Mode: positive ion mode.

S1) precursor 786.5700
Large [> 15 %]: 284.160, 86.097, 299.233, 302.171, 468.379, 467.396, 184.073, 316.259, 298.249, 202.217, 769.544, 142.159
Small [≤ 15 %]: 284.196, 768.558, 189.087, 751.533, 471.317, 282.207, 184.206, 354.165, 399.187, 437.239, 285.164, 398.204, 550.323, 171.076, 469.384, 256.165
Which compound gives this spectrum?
Mass differences fit NH3 to 769.544. Fragments with one fitting formula: 142.159 C9H20N+, 86.097 C5H12N+. Eluted at 37.6 min.

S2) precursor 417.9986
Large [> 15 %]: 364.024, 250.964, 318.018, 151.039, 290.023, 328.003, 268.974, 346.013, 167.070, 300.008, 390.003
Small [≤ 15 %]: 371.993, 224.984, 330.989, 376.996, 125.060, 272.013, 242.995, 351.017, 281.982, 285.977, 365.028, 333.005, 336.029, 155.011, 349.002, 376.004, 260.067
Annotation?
Mass differences fit CO to 390.003, CH2O2 to 371.993. Eluted at 37.9 min.

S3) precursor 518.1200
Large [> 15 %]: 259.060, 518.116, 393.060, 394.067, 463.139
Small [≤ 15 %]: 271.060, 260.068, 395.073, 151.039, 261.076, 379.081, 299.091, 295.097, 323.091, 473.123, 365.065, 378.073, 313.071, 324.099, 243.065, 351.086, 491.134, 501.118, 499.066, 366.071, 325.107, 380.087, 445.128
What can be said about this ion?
Formula candidates: C26H20N3O9+, score 0.11. Eluted at 38.0 min.

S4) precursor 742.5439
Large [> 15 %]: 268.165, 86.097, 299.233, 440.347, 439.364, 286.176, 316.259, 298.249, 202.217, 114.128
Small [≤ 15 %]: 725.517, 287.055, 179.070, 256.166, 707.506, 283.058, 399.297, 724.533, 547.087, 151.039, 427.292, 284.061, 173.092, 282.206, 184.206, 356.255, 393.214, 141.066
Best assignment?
Tentatively Aspercryptin A2, CCCCCCCCCCC(CO)NC(=O)C(CC(N)=O)NC(=O)C(CCCCCC)NC(=O)C(NC(=O)C(NC(=O)C(C)N)C(C)O)C(C)CC or a related isomer (C37H71N7O8, [M+H]+). Estimated probability 0.51. Eluted at 38.1 min.
Chance of each structure for C37H71N7O8 [M+H]+: Aspercryptin A2, CCCCCCCCCCC(CO)NC(=O)C(CC(N)=O)NC(=O)C(CCCCCC)NC(=O)C(NC(=O)C(NC(=O)C(C)N)C(C)O)C(C)CC: 0.41 | not listed: 0.59
Assigned peaks: 725.517 C37H69N6O8+ loss of NH3 | 724.533 C37H70N7O7+ loss of H2O | 707.506 C37H67N6O7+ loss of H2O + NH3 | 427.292 C21H39N4O5+ | 399.297 C20H39N4O4+ | 393.214 C19H29N4O5+ | 356.255 C18H34N3O4+ | 316.259 C16H34N3O3+ | 299.233 C16H31N2O3+ | 298.249 C16H32N3O2+ | 287.055 C15H11O6+ | 286.176 C13H24N3O4+ | 282.206 C16H28NO3+ | 268.165 C13H22N3O3+ | 256.166 C12H22N3O3+ | 202.217 C12H28NO+ | 184.206 C12H26N+ | 179.070 C10H11O3+ | 173.092 C7H13N2O3+ | 151.039 C8H7O3+ | 141.066 C6H9N2O2+ | 114.128 C7H16N+ | 86.097 C5H12N+

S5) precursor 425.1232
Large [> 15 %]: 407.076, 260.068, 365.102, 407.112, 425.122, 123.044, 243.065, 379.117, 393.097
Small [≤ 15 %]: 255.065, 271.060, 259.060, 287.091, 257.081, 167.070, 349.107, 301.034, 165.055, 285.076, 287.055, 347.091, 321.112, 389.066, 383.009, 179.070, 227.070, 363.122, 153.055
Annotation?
Likely formula C23H20O8 ([M+H]+, ion C23H21O8+). Estimated probability 0.84. Eluted at 38.1 min.
Assigned peaks: 425.122 C23H21O8+ precursor | 407.112 C23H19O7+ loss of H2O | 393.097 C22H17O7+ loss of CH4O | 379.117 C22H19O6+ loss of CH2O2 | 365.102 C21H17O6+ loss of C2H4O2 | 363.122 C22H19O5+ loss of CH2O3 | 349.107 C21H17O5+ loss of C2H4O3 | 347.091 C21H15O5+ loss of C2H6O3 | 321.112 C20H17O4+ | 301.034 C15H9O7+ | 287.091 C16H15O5+ | 287.055 C15H11O6+ | 285.076 C16H13O5+ | 271.060 C15H11O5+ | 260.068 C14H12O5+• | 259.060 C14H11O5+ | 257.081 C15H13O4+ | 255.065 C15H11O4+ | 243.065 C14H11O4+ | 227.070 C14H11O3+ | 179.070 C10H11O3+ | 167.070 C9H11O3+ | 165.055 C9H9O3+ | 153.055 C8H9O3+ | 123.044 C7H7O2+

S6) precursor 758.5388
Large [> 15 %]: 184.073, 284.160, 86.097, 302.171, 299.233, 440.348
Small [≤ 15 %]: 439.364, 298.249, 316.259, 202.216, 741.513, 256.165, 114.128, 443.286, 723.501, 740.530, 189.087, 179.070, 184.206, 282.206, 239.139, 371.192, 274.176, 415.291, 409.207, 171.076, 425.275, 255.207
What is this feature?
Fragments with one fitting formula: 114.128 C7H16N+, 86.097 C5H12N+. Eluted at 38.3 min.

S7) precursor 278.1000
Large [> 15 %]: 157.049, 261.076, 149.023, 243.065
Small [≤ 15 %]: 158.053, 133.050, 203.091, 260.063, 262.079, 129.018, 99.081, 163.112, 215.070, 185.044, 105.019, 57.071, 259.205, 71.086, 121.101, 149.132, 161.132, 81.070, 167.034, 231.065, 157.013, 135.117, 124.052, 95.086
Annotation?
Formula candidates: C12H17NNaO5+, score 0.31; C15H17FNOS+, score 0.08. Eluted at 38.5 min.

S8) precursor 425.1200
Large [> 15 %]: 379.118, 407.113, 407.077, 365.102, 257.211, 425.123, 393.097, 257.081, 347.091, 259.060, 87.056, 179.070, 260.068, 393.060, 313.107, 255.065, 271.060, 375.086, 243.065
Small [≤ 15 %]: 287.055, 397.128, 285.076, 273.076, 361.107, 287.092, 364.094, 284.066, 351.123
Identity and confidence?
Likely formula C23H20O8 ([M+H]+, ion C23H21O8+). Estimated probability 0.80. Eluted at 39.1 min.
Assigned peaks: 425.123 C23H21O8+ precursor | 407.113 C23H19O7+ loss of H2O | 397.128 C22H21O7+ loss of CO | 393.097 C22H17O7+ loss of CH4O | 379.118 C22H19O6+ loss of CH2O2 | 375.086 C22H15O6+ loss of CH6O2 | 365.102 C21H17O6+ loss of C2H4O2 | 364.094 C21H16O6+• | 361.107 C22H17O5+ loss of CH2O2 + H2O | 351.123 C21H19O5+ loss of C2H2O3 | 347.091 C21H15O5+ loss of C2H6O3 | 313.107 C18H17O5+ | 287.092 C16H15O5+ | 287.055 C15H11O6+ | 285.076 C16H13O5+ | 273.076 C15H13O5+ | 271.060 C15H11O5+ | 260.068 C14H12O5+• | 259.060 C14H11O5+ | 257.081 C15H13O4+ | 255.065 C15H11O4+ | 243.065 C14H11O4+ | 179.070 C10H11O3+

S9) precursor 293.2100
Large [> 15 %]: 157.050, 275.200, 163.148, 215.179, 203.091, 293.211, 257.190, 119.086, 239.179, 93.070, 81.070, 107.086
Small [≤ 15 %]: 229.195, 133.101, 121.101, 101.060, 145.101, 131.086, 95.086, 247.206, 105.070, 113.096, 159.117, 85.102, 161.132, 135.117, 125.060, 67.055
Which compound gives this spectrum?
Ion formula probably C18H29O3+. Estimated probability 0.79. Eluted at 39.3 min.
Assigned peaks: 293.211 C18H29O3+ precursor | 275.200 C18H27O2+ loss of H2O | 257.190 C18H25O+ loss of 2 H2O | 247.206 C17H27O+ loss of CH2O2 | 239.179 C18H23+ loss of 3 H2O | 229.195 C17H25+ loss of CH2O2 + H2O | 215.179 C16H23+ loss of C2H6O3 | 163.148 C12H19+ | 161.132 C12H17+ | 159.117 C12H15+ | 145.101 C11H13+ | 135.117 C10H15+ | 133.101 C10H13+ | 131.086 C10H11+ | 125.060 C7H9O2+ | 121.101 C9H13+ | 119.086 C9H11+ | 113.096 C7H13O+ | 107.086 C8H11+ | 105.070 C8H9+ | 101.060 C5H9O2+ | 95.086 C7H11+ | 93.070 C7H9+ | 85.102 C6H13+ | 81.070 C6H9+ | 67.055 C5H7+

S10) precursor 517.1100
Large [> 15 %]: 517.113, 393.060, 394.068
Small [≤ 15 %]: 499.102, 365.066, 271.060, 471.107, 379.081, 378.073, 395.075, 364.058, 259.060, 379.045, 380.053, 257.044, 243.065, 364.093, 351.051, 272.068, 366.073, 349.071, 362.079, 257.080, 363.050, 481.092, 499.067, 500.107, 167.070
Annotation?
Ion formula probably C28H21O10+. A better scan would help confirm this. Estimated probability 0.62. Eluted at 39.3 min.
Assigned peaks: 517.113 C28H21O10+ precursor | 499.102 C28H19O9+ loss of H2O | 471.107 C27H19O8+ loss of CH2O2 | 394.068 C21H14O8+• | 393.060 C21H13O8+ | 379.081 C21H15O7+ | 365.066 C20H13O7+ | 271.060 C15H11O5+ | 259.060 C14H11O5+

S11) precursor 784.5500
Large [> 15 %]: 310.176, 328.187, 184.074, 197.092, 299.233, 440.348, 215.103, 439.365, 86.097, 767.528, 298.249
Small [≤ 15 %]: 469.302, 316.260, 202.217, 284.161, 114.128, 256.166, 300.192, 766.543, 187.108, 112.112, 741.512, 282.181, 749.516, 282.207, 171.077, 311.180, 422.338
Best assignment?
Mass differences fit NH3 to 767.528. Fragments with one fitting formula: 114.128 C7H16N+, 112.112 C7H14N+, 86.097 C5H12N+. Eluted at 39.3 min.

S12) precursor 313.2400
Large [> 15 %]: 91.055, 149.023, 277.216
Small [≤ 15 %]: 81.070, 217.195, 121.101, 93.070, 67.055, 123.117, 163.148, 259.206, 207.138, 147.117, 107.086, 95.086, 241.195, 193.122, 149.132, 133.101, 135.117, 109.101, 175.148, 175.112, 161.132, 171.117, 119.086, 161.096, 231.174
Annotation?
Fragments with one fitting formula: 163.148 C12H19+, 149.132 C11H17+, 135.117 C10H15+, 123.117 C9H15+, 121.101 C9H13+, 109.101 C8H13+, 107.086 C8H11+, 95.086 C7H11+, 93.070 C7H9+, 91.055 C7H7+, 81.070 C6H9+, 67.055 C5H7+. Eluted at 39.5 min.

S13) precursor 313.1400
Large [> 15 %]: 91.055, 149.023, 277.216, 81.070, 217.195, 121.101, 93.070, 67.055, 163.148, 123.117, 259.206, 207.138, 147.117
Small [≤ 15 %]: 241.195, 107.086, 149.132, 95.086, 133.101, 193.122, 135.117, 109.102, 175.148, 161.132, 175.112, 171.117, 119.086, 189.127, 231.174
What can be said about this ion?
Fragments with one fitting formula: 171.117 C13H15+, 163.148 C12H19+, 161.132 C12H17+, 149.132 C11H17+, 147.117 C11H15+, 135.117 C10H15+, 133.101 C10H13+, 123.117 C9H15+, 121.101 C9H13+, 119.086 C9H11+, 109.102 C8H13+, 107.086 C8H11+, 95.086 C7H11+, 93.070 C7H9+, 91.055 C7H7+, 81.070 C6H9+, 67.055 C5H7+. Eluted at 39.6 min.

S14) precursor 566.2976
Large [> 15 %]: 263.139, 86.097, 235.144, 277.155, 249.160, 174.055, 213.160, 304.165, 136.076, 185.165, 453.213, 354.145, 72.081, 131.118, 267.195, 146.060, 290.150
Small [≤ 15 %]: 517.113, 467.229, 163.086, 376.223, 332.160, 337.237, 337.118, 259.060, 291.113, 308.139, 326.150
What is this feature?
Ion formula probably C30H40N5O6+. Estimated probability 0.60. Eluted at 39.7 min.
Assigned peaks: 467.229 C25H31N4O5+ loss of C5H9NO | 453.213 C24H29N4O5+ | 376.223 C20H30N3O4+ | 354.145 C19H20N3O4+ | 337.237 C20H33O4+ | 332.160 C17H22N3O4+ | 326.150 C18H20N3O3+ | 308.139 C18H18N3O2+ | 304.165 C16H22N3O3+ | 291.113 C18H15N2O2+ | 290.150 C15H20N3O3+ | 277.155 C15H21N2O3+ | 267.195 C16H27O3+ | 263.139 C14H19N2O3+ | 259.060 C14H11O5+ | 249.160 C14H21N2O2+ | 235.144 C13H19N2O2+ | 213.160 C11H21N2O2+ | 185.165 C10H21N2O+ | 174.055 C10H8NO2+ | 163.086 C9H11N2O+ | 146.060 C9H8NO+ | 136.076 C8H10NO+ | 131.118 C6H15N2O+ | 86.097 C5H12N+ | 72.081 C4H10N+

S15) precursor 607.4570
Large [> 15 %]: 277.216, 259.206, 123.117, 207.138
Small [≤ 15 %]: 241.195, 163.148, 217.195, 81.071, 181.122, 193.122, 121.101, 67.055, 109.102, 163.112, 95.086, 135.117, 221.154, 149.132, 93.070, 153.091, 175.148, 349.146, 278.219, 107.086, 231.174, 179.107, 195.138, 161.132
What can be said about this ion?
Formula candidates: C36H63O7+, score 0.84. If right, neutral C36H62O7, [M+H]+. If C36H63O7+: fragments: 277.216 C18H29O2+, 259.206 C18H27O+, 241.195 C18H25+, 231.174 C16H23O+, 221.154 C14H21O2+, 217.195 C16H25+, 207.138 C13H19O2+, 195.138 C12H19O2+, 193.122 C12H17O2+, 181.122 C11H17O2+, 179.107 C11H15O2+, 175.148 C13H19+, 163.148 C12H19+, 163.112 C11H15O+, 161.132 C12H17+, 153.091 C9H13O2+, 149.132 C11H17+, 135.117 C10H15+, 123.117 C9H15+, 121.101 C9H13+, 109.102 C8H13+, 107.086 C8H11+, 95.086 C7H11+, 93.070 C7H9+, 81.071 C6H9+, 67.055 C5H7+. Eluted at 39.9 min.

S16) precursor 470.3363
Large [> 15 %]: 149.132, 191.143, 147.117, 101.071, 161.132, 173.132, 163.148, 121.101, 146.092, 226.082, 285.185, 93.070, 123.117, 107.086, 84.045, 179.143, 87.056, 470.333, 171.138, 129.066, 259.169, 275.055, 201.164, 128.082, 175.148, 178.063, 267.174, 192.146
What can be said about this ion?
Fragments with one fitting formula: 173.132 C13H17+, 163.148 C12H19+, 161.132 C12H17+, 149.132 C11H17+, 147.117 C11H15+, 146.092 C5H12N3O2+, 129.066 C5H9N2O2+, 128.082 C5H10N3O+, 123.117 C9H15+, 121.101 C9H13+, 107.086 C8H11+, 101.071 C4H9N2O+, 93.070 C7H9+, 87.056 C3H7N2O+, 84.045 C4H6NO+. Eluted at 40.2 min.

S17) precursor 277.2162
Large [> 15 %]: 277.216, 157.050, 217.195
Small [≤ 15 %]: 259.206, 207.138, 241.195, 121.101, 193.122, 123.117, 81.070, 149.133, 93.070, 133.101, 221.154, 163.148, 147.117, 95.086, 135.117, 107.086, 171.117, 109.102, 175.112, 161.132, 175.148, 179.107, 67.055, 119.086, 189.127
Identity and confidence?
Composition C18H29O2+; not identified further. Estimated probability 1.00. Eluted at 40.3 min.
Assigned peaks: 277.216 C18H29O2+ precursor | 259.206 C18H27O+ loss of H2O | 241.195 C18H25+ loss of 2 H2O | 221.154 C14H21O2+ loss of C4H8 | 217.195 C16H25+ loss of C2H4O2 | 207.138 C13H19O2+ loss of C5H10 | 193.122 C12H17O2+ loss of C6H12 | 189.127 C13H17O+ loss of C5H12O | 179.107 C11H15O2+ loss of C7H14 | 175.148 C13H19+ | 175.112 C12H15O+ | 163.148 C12H19+ | 161.132 C12H17+ | 149.133 C11H17+ | 147.117 C11H15+ | 135.117 C10H15+ | 133.101 C10H13+ | 123.117 C9H15+ | 121.101 C9H13+ | 119.086 C9H11+ | 109.102 C8H13+ | 107.086 C8H11+ | 95.086 C7H11+ | 93.070 C7H9+ | 81.070 C6H9+ | 67.055 C5H7+

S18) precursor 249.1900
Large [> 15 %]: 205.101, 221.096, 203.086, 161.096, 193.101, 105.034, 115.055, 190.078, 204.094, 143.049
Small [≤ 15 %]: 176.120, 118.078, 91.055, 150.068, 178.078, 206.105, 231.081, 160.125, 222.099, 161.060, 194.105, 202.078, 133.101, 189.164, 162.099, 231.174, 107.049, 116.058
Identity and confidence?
No confident match or formula. Eluted at 40.4 min.

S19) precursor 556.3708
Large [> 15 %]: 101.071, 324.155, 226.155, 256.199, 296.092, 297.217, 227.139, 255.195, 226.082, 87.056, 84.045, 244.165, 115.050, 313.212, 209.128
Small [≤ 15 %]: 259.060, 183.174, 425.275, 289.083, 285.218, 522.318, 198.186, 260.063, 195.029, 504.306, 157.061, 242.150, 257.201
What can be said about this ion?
Likely formula C27H49N5O7 ([M+H]+, ion C27H50N5O7+). Likely class: Carboxylic acids and derivatives. Estimated probability 0.88. Eluted at 40.5 min.
Chance of each structure for C27H49N5O7 [M+H]+: CCCCCCCCCC(O)CC(=O)NC(CC(N)=O)C(=O)NC(CCC(N)=O)C(=O)NC(C=O)CC(C)C: 0.46 | CC(C)CC(C=O)NC(=O)C(CCC(N)=O)NC(=O)C(CC(N)=O)NC(=O)CCCCCCCCCCCO: 0.07 | CCCCCCCCCCC(O)C(=O)NC(CC(N)=O)C(=O)NC(CCC(N)=O)C(=O)NC(C=O)CC(C)C: 0.05 | not listed: 0.42
Assigned peaks: 425.275 C21H37N4O5+ | 324.155 C15H22N3O5+ | 313.212 C16H29N2O4+ | 297.217 C16H29N2O3+ | 289.083 C14H13N2O5+ | 285.218 C15H29N2O3+ | 260.063 C7H10N5O6+ | 259.060 C14H11O5+ | 255.195 C15H27O3+ | 244.165 C11H22N3O3+ | 242.150 C11H20N3O3+ | 227.139 C11H19N2O3+ | 226.155 C11H20N3O2+ | 226.082 C9H12N3O4+ | 209.128 C11H17N2O2+ | 198.186 C12H24NO+ | 195.029 C9H7O5+ | 183.174 C12H23O+ | 157.061 C6H9N2O3+ | 115.050 C4H7N2O2+ | 101.071 C4H9N2O+ | 87.056 C3H7N2O+ | 84.045 C4H6NO+

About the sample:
Organism: Aspergillus nidulans
Acquired on: Q Exactive
Preparation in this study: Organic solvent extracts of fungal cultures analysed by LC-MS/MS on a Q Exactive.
Strain: FGSC A4
Extract: organic solvent extract
Genotype: rpdA knockdown
Title: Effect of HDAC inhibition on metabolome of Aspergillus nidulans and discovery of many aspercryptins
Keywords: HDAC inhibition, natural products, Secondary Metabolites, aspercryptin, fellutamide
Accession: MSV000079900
